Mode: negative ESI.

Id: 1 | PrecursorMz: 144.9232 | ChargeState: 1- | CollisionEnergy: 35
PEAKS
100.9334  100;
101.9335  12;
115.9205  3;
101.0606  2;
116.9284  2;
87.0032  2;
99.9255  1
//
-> Likely inorganic or metal-containing ion. (p = 0.80). Retention 14.0 min.

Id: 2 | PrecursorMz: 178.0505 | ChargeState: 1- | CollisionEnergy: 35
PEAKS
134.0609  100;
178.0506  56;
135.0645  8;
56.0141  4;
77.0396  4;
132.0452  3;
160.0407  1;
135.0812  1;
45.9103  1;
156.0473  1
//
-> Tentatively Hippuric acid, O=C(O)CNC(=O)c1ccccc1 (C9H9NO3, [M-H]-). (p = 0.69). Retention 14.0 min.
Structure candidates for C9H9NO3 [M-H]-, most likely first: Hippuric acid, O=C(O)CNC(=O)c1ccccc1 0.69; other 0.31
Peak assignments: 56.0141: C2H2NO-; 134.0609: C8H8NO- (loss of CO2); 178.0506: precursor

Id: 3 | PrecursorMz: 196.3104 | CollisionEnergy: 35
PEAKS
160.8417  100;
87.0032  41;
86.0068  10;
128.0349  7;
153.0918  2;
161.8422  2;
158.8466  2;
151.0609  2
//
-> Likely inorganic or metal-containing ion. This scan alone may not settle the call. (p = 0.78). Retention 14.0 min.

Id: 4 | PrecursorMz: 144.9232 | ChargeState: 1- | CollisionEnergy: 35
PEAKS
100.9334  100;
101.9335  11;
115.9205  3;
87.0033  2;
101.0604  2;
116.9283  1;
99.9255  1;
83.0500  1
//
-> Likely inorganic or metal-containing ion. (p = 0.80). Retention 14.0 min.

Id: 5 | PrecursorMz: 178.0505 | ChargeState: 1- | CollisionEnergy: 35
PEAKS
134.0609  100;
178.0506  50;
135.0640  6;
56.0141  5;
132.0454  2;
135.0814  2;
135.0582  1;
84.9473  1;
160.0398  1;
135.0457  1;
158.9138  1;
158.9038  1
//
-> Tentatively Hippuric acid, O=C(O)CNC(=O)c1ccccc1 (C9H9NO3, [M-H]-). (p = 0.69). Retention 14.0 min.
Structure candidates for C9H9NO3 [M-H]-, most likely first: Hippuric acid, O=C(O)CNC(=O)c1ccccc1 0.69; other 0.31
Peak assignments: 56.0141: C2H2NO-; 134.0609: C8H8NO- (loss of CO2); 178.0506: precursor

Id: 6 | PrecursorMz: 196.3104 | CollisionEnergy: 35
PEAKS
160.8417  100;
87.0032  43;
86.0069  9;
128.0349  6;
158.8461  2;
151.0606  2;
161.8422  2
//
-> Likely inorganic or metal-containing ion. This scan alone may not settle the call. (p = 0.78). Retention 14.0 min.

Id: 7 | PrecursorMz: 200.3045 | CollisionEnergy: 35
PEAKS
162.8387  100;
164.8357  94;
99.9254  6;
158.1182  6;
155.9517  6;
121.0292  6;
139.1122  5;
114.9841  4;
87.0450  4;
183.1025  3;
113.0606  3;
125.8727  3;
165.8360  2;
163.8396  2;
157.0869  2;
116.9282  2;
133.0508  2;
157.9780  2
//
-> No annotation. Retention 14.0 min.

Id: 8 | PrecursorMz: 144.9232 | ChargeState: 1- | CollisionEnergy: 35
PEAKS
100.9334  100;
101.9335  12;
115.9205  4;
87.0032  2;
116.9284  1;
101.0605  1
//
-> Likely inorganic or metal-containing ion. (p = 0.80). Retention 14.0 min.

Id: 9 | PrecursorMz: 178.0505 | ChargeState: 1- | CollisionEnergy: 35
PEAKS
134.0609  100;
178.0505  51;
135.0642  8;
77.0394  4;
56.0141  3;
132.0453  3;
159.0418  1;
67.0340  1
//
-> Tentatively Hippuric acid, O=C(O)CNC(=O)c1ccccc1 (C9H9NO3, [M-H]-). (p = 0.69). Retention 14.1 min.
Structure candidates for C9H9NO3 [M-H]-, most likely first: Hippuric acid, O=C(O)CNC(=O)c1ccccc1 0.69; other 0.31
Peak assignments: 134.0609: C8H8NO- (loss of CO2); 178.0505: precursor

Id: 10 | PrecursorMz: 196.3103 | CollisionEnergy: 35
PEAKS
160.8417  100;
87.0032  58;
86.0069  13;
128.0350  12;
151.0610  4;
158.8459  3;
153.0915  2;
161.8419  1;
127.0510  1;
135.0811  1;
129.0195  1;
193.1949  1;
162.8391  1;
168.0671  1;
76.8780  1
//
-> Likely inorganic or metal-containing ion. This scan alone may not settle the call. (p = 0.78). Retention 14.1 min.

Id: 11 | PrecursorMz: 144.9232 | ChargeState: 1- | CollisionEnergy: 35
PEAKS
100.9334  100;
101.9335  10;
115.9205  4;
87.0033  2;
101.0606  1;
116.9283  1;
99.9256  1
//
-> Likely inorganic or metal-containing ion. (p = 0.80). Retention 14.1 min.

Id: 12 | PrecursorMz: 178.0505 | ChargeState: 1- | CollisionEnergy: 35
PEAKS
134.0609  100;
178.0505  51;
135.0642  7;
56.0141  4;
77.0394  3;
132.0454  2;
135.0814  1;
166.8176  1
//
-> Tentatively Hippuric acid, O=C(O)CNC(=O)c1ccccc1 (C9H9NO3, [M-H]-). (p = 0.69). Retention 14.1 min.
Structure candidates for C9H9NO3 [M-H]-, most likely first: Hippuric acid, O=C(O)CNC(=O)c1ccccc1 0.69; other 0.31
Peak assignments: 56.0141: C2H2NO-; 134.0609: C8H8NO- (loss of CO2); 178.0505: precursor

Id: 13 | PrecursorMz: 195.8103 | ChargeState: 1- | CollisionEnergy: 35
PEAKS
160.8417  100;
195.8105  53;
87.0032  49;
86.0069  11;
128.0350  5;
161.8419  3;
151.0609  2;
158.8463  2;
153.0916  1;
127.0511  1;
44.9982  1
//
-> Likely inorganic or metal-containing ion. This scan alone may not settle the call. (p = 0.75). Retention 14.1 min.

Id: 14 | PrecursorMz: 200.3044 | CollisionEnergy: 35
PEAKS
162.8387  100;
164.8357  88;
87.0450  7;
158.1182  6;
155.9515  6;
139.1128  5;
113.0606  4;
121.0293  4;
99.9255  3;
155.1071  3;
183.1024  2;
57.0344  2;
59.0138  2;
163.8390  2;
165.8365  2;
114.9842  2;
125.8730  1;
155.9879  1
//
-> Not annotated. Retention 14.1 min.

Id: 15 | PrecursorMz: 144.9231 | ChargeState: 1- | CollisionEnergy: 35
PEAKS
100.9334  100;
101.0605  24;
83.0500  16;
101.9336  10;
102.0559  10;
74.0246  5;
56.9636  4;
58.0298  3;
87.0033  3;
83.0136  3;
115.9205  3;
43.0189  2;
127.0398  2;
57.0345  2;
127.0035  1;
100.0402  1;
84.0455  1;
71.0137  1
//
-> Reads as iron adduct ion (FeC2HO4-). (p = 0.77). Retention 14.1 min.

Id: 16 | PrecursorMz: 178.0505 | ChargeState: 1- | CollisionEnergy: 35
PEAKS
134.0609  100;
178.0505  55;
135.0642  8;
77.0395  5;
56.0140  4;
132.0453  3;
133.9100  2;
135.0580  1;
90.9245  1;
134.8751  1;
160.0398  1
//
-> Tentatively Hippuric acid, O=C(O)CNC(=O)c1ccccc1 (C9H9NO3, [M-H]-). (p = 0.69). Retention 14.1 min.
Structure candidates for C9H9NO3 [M-H]-, most likely first: Hippuric acid, O=C(O)CNC(=O)c1ccccc1 0.69; other 0.31
Peak assignments: 77.0395: C6H5-; 134.0609: C8H8NO- (loss of CO2); 178.0505: precursor

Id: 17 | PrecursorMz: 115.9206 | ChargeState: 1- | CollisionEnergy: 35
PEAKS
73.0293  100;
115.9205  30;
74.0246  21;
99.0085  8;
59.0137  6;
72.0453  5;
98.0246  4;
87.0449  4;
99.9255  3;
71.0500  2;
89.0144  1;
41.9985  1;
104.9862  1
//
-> No confident match or formula. Retention 14.1 min.

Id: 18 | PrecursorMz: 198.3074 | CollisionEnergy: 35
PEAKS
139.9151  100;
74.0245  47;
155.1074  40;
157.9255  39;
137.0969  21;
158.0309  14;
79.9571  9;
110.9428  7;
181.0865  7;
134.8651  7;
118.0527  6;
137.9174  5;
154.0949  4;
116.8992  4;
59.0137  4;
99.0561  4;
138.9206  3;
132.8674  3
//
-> No confident match or formula. Retention 14.1 min.

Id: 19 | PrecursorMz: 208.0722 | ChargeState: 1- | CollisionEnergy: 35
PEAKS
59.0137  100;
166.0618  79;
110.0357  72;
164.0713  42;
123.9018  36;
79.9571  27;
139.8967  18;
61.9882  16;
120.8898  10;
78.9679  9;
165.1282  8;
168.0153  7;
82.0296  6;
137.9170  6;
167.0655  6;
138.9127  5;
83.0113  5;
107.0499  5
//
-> Best ion formula, uncertain: C9H10N3O3-. (p = 0.83). Retention 14.1 min.
Peak assignments: 59.0137: C2H3O2-; 82.0296: C4H4NO-; 107.0499: C7H7O-; 110.0357: C4H4N3O- (loss of C5H6O2); 166.0618: C7H8N3O2- (loss of C2H2O)

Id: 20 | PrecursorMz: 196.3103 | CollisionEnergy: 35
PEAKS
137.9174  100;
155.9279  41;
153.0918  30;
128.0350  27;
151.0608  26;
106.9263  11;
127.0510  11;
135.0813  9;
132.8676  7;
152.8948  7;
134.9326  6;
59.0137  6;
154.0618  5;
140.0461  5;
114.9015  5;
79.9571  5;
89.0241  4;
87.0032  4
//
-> Likely inorganic or metal-containing ion. This scan alone may not settle the call. (p = 0.78). Retention 14.1 min.

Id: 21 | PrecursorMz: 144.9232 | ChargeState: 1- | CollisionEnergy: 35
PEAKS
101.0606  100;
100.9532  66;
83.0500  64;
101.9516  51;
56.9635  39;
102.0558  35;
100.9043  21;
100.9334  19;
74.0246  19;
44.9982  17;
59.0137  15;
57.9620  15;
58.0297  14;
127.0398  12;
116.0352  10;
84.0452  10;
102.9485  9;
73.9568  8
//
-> Mass differences fit CO2 to 100.9334. Retention 14.1 min.

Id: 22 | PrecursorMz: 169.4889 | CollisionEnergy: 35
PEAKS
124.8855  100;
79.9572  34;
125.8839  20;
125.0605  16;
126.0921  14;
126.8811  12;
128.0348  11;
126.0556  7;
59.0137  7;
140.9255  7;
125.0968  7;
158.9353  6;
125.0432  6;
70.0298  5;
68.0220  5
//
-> Not annotated. Retention 14.1 min.

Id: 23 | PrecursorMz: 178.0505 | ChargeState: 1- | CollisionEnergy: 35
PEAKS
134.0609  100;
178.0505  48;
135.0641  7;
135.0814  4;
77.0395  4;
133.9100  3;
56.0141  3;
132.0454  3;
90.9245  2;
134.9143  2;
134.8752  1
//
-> Tentatively Hippuric acid, O=C(O)CNC(=O)c1ccccc1 (C9H9NO3, [M-H]-). (p = 0.69). Retention 14.1 min.
Structure candidates for C9H9NO3 [M-H]-, most likely first: Hippuric acid, O=C(O)CNC(=O)c1ccccc1 0.69; other 0.31
Peak assignments: 134.0609: C8H8NO- (loss of CO2); 178.0505: precursor

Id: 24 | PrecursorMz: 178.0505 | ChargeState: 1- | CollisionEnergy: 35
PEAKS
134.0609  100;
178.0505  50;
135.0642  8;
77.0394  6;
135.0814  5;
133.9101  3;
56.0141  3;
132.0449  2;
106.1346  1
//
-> Tentatively Hippuric acid, O=C(O)CNC(=O)c1ccccc1 (C9H9NO3, [M-H]-). (p = 0.69). Retention 14.1 min.
Structure candidates for C9H9NO3 [M-H]-, most likely first: Hippuric acid, O=C(O)CNC(=O)c1ccccc1 0.69; other 0.31
Peak assignments: 77.0394: C6H5-; 134.0609: C8H8NO- (loss of CO2); 178.0505: precursor

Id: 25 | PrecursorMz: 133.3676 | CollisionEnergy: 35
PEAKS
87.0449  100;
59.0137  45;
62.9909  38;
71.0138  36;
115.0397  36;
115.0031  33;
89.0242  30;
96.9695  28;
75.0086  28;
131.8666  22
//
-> Not annotated. Retention 14.1 min.

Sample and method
Instrument: Thermo Orbitrap Exploris 480
Study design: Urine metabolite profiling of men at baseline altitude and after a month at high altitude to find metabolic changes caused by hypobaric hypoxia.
Run type: pooled QC
Sample: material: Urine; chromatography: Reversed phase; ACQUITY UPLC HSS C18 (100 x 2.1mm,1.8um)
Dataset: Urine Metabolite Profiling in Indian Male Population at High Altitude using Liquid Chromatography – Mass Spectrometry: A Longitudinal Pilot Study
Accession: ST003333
